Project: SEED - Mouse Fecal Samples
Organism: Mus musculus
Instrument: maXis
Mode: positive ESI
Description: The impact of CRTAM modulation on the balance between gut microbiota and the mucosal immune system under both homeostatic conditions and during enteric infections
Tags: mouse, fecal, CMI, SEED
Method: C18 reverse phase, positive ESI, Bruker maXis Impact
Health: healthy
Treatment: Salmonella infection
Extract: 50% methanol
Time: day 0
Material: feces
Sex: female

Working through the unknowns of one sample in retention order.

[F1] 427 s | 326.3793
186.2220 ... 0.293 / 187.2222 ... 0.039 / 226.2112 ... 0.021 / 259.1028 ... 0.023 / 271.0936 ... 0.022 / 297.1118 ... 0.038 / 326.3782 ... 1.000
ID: [M]+ of C22H48N; a weak lead is Didecyl-dimethylammonium, CCCCCCCCCC[N+](C)(C)CCCCCCCCCC or something close to it. Class: Organonitrogen compounds.
Structure candidates for C22H48N [M]+, most likely first: Didecyl-dimethylammonium, CCCCCCCCCC[N+](C)(C)CCCCCCCCCC, p=0.64; other, p=0.36

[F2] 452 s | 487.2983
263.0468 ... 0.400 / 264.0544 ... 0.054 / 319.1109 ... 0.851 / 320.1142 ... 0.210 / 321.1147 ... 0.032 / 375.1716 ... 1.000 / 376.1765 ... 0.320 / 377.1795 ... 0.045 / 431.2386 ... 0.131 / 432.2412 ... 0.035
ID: Peaks explained: 319.1109 C17H20O4P+, 263.0468 C13H12O4P+. Best ion formula, uncertain: C29H44O4P+.

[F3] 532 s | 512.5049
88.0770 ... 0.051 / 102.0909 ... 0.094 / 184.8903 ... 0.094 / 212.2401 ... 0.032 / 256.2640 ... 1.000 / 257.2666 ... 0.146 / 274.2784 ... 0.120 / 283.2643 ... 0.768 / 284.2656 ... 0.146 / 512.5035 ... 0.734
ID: The ion is C32H66NO3+. This scan alone may not settle the call.

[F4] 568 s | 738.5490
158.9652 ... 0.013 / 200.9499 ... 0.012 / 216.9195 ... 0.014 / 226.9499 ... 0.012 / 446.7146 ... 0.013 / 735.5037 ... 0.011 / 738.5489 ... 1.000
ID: Best ion formula, uncertain: C40H77NNaO9+. This scan alone may not settle the call.

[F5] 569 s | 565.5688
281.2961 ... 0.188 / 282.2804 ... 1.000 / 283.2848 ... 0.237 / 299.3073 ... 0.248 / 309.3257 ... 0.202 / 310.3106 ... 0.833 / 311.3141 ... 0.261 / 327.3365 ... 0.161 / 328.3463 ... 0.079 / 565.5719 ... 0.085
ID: Best ion formula, uncertain: C36H73N2O2+. The call may need more than this one scan.
Structure candidates for C36H72N2O2 [M+H]+, most likely first: N-[2-(hexadecanoylamino)ethyl]octadecanamide, CCCCCCCCCCCCCCCCCC(=O)NCCNC(=O)CCCCCCCCCCCCCCC, p=0.11; CCCCCCCCCCCCCCCC(=O)NCCN(CC)C(=O)CCCCCCCCCCCCCCC (in silico), p=0.05; other, p=0.84

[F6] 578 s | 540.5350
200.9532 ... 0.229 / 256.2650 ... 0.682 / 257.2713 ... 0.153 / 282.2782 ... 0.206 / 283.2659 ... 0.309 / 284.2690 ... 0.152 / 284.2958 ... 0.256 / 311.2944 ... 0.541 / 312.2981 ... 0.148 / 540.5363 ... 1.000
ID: The ion is C34H70NO3+. This scan alone may not settle the call.

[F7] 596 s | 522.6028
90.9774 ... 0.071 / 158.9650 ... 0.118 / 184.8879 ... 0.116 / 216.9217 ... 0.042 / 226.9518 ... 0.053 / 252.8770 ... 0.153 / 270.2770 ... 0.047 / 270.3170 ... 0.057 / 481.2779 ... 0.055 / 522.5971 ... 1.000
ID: Reads as inorganic or metal-containing ion.

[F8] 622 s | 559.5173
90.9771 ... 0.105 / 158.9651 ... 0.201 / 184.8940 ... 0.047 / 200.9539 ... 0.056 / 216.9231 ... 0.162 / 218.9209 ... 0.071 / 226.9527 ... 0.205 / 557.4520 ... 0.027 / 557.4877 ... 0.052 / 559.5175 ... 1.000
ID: Reads as inorganic or metal-containing ion.
